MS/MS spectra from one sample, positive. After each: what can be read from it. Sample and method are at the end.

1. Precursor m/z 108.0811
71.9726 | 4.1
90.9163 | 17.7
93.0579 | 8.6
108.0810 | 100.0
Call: Composition C7H10N+; not identified further. This scan alone may not settle the call. Retention 1314 s.

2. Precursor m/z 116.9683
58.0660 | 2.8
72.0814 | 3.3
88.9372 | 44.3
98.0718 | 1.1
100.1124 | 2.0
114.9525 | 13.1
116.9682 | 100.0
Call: Reads as inorganic or metal-containing ion. Retention 1315 s.

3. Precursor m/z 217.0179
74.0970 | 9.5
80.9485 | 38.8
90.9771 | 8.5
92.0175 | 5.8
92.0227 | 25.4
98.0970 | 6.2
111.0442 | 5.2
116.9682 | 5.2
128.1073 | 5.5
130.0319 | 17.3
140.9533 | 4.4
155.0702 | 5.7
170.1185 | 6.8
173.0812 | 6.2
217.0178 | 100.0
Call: Reads as inorganic or metal-containing ion. This scan alone may not settle the call. Retention 1318 s.

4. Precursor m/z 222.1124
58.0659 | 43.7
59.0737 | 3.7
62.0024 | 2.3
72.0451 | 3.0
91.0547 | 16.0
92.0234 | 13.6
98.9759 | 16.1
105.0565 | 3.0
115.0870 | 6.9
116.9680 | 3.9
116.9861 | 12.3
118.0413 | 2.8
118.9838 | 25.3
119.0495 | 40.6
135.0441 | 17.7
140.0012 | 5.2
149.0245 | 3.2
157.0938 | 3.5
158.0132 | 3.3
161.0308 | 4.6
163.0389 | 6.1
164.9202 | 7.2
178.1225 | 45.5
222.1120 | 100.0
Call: Ion formula probably C12H16NO3+. Retention 1318 s.
Structure candidates for C12H16NO3 [M]+, most likely first: C[N+](C)(C)C(C(=O)O)C(=O)c1ccccc1 (in silico), p=15% | other, p=85%
Peaks: 58.0659 C3H8N+ | 62.0024 C4N+ | 72.0451 C3H6NO+ | 91.0547 C7H7+ | 119.0495 C8H7O+ | 135.0441 C8H7O2+ (loss of C4H9NO) | 149.0245 C8H5O3+ (loss of C4H11N) | 163.0389 C9H7O3+ (loss of C3H9N) | 178.1225 C11H16NO+ (loss of CO2) | 222.1120 C12H16NO3+ (precursor)

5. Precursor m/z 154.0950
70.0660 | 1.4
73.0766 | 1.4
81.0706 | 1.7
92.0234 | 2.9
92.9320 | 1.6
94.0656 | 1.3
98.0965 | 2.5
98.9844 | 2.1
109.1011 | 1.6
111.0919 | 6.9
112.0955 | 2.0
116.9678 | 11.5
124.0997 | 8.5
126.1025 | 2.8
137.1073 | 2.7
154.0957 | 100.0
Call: Composition C5H13N3NaO+; not identified further. This ion alone may not settle the call. Retention 1318 s.

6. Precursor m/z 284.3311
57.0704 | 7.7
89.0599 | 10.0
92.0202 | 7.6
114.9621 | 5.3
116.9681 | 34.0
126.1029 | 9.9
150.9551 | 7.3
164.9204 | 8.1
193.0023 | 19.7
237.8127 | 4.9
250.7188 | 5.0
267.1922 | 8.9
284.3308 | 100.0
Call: Ion formula probably C19H42N+. This scan alone may not settle the call. Retention 1320 s.

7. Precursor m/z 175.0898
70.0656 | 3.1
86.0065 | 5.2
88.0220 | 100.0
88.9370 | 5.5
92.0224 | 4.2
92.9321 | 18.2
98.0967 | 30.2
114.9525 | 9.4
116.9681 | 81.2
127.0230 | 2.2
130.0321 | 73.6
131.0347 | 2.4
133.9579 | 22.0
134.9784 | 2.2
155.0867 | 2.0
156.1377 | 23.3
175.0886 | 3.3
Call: Likely formula C7H14N2OS ([M+H]+, ion C7H15N2OS+). Retention 1320 s.
Structure candidates for C7H14N2OS [M+H]+, most likely first: N,N-dimethylmorpholine-4-carbothioamide, CN(C)C(=S)N1CCOCC1, p=39% | other, p=61%
Peaks: 86.0065 C3H4NS+ (loss of C4H11NO) | 88.0220 C3H6NS+ (loss of C4H9NO) | 98.0967 C6H12N+ (loss of CH3NOS) | 130.0321 C5H8NOS+ (loss of C2H7N) | 175.0886 C7H15N2OS+ (precursor)

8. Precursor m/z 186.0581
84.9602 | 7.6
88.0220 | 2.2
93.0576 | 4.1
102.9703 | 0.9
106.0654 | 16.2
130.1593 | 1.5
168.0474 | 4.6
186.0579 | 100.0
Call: Ion formula probably C8H12NO2S+. Retention 1322 s.
Peaks: 88.0220 C3H6NS+ (loss of C5H6O2) | 93.0576 C6H7N+• | 106.0654 C7H8N+ (loss of CH4O2S) | 168.0474 C8H10NOS+ (loss of H2O) | 186.0579 C8H12NO2S+ (precursor)

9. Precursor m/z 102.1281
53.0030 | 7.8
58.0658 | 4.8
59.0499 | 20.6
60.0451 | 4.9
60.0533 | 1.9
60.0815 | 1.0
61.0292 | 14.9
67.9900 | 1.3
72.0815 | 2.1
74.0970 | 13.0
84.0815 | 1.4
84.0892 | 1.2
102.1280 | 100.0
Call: Ion formula probably C6H16N+. Retention 1323 s.

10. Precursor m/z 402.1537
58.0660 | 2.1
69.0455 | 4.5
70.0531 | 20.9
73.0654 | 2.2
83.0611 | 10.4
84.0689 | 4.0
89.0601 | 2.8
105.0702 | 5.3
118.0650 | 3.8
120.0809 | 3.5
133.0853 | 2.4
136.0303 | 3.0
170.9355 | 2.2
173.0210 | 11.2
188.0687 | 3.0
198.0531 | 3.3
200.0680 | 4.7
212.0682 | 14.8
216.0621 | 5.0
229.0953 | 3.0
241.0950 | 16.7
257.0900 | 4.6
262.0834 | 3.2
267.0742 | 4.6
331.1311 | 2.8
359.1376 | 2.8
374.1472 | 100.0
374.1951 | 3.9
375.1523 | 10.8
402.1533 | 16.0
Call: By mass alone: 105.0702 C8H9+, 83.0611 C4H7N2+. Retention 1324 s.

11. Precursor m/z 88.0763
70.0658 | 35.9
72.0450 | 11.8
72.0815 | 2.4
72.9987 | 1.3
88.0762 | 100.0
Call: Likely formula C4H9NO ([M+H]+, ion C4H10NO+). Retention 1326 s.
Peaks: 70.0658 C4H8N+ (loss of H2O) | 72.0450 C3H6NO+ (loss of CH4) | 88.0762 C4H10NO+ (precursor)

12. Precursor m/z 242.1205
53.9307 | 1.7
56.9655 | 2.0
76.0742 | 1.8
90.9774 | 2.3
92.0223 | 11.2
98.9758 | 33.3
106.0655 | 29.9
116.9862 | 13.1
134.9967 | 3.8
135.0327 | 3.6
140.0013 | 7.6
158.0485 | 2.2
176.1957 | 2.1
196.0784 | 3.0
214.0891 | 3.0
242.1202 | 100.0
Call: Ion formula probably C12H20NO2S+. This spectrum alone may not be enough to confirm it. Retention 1329 s.

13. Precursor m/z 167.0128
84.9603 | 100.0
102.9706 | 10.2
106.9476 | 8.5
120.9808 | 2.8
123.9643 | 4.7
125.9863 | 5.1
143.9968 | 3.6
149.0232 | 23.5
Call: Reads as inorganic or metal-containing ion. Retention 1334 s.

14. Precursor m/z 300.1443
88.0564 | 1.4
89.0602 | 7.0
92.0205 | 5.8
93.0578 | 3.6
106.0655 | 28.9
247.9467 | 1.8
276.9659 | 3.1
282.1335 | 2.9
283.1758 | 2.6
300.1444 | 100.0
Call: Candidate ion formulas, none certain: C14H22NO6+, score 0.90. The first would be C14H21NO6 as [M+H]+. If C14H22NO6+: main product ions: 282.1335 C14H20NO5+, 106.0655 C7H8N+, 89.0602 C4H9O2+. Retention 1335 s.

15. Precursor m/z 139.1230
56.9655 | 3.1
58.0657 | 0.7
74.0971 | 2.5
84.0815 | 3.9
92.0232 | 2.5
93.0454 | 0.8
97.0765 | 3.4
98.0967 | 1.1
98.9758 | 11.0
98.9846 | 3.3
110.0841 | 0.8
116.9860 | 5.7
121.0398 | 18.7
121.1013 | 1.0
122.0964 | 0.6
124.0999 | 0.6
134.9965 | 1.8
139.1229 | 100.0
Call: Ion formula probably C8H15N2+. This spectrum alone may not be enough to confirm it. Retention 1337 s.

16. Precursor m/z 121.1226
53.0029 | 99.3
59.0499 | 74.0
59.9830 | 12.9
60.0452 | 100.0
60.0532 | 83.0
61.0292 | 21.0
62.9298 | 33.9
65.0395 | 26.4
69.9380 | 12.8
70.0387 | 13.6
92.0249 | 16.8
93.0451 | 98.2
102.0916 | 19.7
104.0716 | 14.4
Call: No annotation. Retention 1338 s.

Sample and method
Species: Homo sapiens
Instrument: Q-Exactive MS
Study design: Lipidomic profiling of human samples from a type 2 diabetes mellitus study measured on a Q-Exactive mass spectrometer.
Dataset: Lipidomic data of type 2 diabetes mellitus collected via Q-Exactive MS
